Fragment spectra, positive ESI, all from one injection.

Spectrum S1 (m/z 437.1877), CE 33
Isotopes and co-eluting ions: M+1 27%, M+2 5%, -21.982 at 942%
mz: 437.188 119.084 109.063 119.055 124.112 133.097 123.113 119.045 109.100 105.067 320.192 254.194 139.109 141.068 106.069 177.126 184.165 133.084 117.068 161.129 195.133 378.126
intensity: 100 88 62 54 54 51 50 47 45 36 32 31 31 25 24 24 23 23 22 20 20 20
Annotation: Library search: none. Formula: undetermined. Low-mass fragments fit 124.112 C8H14N+, 119.084 C9H11+, 117.068 C9H9+, 109.100 C8H13+. tR 7.8 min.

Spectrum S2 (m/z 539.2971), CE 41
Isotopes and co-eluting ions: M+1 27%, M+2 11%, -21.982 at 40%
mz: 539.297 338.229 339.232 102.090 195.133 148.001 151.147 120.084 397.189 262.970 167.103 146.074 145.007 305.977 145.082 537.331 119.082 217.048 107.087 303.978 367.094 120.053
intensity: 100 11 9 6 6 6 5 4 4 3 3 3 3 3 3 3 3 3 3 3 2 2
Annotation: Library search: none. Formula: undetermined. Low-mass fragments fit 151.147 C11H19+. tR 7.2 min.

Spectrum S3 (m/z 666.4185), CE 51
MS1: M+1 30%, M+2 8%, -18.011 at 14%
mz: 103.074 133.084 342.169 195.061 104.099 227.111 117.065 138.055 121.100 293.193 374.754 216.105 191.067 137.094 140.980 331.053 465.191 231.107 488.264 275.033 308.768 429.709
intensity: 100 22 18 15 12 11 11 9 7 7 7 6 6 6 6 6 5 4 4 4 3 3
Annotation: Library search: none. Formula: undetermined. Low-mass fragments fit 121.100 C9H13+, 117.065 C4H9N2O2+. tR 7.8 min.

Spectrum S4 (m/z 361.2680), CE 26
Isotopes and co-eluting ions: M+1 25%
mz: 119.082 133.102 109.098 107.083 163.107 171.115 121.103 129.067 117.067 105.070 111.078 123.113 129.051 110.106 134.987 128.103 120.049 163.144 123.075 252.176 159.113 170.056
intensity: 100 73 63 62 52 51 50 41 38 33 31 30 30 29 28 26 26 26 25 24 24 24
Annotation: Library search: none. Formula: undetermined. tR 8.5 min.

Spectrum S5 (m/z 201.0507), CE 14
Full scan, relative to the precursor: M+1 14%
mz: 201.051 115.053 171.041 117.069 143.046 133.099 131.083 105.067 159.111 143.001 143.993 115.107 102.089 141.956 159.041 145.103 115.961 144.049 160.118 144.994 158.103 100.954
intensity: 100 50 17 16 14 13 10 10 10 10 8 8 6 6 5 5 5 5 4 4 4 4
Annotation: Best ion formula, uncertain: C10H10NaO3+. tR 7.5 min.
Annotated peaks: 201.051 precursor | 171.041 C9H8NaO2+ loss of CH2O | 159.041 C8H8NaO2+ loss of C2H2O | 143.046 C8H8NaO+ loss of C2H2O2 | 117.069 C9H9+ loss of CHNaO3 | 115.053 C9H7+ loss of CH3NaO3

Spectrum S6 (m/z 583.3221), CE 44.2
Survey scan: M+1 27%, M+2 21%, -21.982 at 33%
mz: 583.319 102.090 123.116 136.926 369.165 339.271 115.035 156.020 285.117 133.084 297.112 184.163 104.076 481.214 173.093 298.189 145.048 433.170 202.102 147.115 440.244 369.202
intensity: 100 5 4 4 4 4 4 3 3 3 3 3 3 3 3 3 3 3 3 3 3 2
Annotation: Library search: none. Formula: undetermined. Low-mass fragments fit 147.115 C11H15+, 123.116 C9H15+. tR 7.5 min.

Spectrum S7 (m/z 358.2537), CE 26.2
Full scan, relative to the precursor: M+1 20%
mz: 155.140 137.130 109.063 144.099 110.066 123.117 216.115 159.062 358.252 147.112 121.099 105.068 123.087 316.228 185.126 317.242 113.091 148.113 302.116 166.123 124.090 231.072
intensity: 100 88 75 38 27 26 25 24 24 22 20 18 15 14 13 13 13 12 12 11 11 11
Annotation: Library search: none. Formula: undetermined. Low-mass fragments fit 105.068 C8H9+. tR 7.0 min.

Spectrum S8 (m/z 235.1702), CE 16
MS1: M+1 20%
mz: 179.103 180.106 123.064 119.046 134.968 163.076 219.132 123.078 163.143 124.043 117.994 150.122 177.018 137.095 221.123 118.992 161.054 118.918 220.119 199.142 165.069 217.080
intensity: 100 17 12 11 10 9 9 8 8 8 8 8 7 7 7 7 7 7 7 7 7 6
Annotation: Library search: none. Formula: undetermined. tR 6.8 min.

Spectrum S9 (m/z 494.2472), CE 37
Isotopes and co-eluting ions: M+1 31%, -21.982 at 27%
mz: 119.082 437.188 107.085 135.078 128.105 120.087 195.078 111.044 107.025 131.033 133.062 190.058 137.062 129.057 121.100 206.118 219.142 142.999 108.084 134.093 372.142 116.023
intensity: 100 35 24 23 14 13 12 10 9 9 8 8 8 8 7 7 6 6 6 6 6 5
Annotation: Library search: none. Formula: undetermined. Low-mass fragments fit 121.100 C9H13+, 111.044 C6H7O2+, 107.085 C8H11+. tR 6.8 min.

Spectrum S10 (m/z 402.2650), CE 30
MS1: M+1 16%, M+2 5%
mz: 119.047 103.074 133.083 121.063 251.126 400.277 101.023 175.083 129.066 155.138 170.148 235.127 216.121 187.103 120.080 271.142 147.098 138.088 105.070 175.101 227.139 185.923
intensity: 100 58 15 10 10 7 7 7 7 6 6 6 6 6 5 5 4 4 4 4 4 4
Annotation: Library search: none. Formula: undetermined. Low-mass fragments fit 120.080 C8H10N+, 101.023 C4H5O3+. tR 6.4 min.

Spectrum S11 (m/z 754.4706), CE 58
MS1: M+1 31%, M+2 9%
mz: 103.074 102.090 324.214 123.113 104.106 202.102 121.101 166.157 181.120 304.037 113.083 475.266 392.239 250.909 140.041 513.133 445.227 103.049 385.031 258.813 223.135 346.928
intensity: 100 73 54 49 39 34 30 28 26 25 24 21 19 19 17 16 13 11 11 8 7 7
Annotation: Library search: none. Formula: undetermined. Low-mass fragments fit 121.101 C9H13+, 104.106 C5H14NO+, 103.049 C3H7N2O2+. Possible markers: 104.106 (choline). tR 8.1 min.

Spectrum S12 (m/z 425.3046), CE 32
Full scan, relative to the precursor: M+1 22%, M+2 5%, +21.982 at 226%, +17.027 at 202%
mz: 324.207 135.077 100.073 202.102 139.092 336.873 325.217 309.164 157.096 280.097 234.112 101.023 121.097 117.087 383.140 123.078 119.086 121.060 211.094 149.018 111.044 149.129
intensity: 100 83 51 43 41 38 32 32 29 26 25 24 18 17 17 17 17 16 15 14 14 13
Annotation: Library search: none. Formula: undetermined. Low-mass fragments fit 119.086 C9H11+, 111.044 C6H7O2+, 101.023 C4H5O3+. tR 6.7 min.

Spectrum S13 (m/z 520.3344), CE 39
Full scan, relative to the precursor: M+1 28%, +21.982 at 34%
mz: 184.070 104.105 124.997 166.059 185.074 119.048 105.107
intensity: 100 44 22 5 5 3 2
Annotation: The ion is C26H51NO7P+. A better scan would help confirm this. tR 8.2 min.

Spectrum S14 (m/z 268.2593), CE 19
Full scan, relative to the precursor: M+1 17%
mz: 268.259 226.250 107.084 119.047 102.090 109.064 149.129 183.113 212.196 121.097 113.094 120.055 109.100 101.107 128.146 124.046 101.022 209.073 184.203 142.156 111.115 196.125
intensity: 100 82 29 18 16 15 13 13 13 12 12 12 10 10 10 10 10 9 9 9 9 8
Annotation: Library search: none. Formula: undetermined. Mass differences fit C4H8 to 212.196. tR 7.7 min.

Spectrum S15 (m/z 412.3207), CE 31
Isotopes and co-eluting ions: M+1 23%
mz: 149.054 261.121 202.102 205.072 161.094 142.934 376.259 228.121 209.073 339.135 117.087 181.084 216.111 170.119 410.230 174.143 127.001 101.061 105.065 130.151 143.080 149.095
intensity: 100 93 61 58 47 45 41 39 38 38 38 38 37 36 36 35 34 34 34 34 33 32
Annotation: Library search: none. Formula: undetermined. Low-mass fragments fit 143.080 C6H11N2O2+. tR 6.3 min.

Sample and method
Source: Homo sapiens
Instrument: Agilent 6550 QTOF
This injection: material: follicular fluid; clinical group: unexplained infertility; method: RPLC positive mode; fertility status: UI; sample source: Follicular fluid
Data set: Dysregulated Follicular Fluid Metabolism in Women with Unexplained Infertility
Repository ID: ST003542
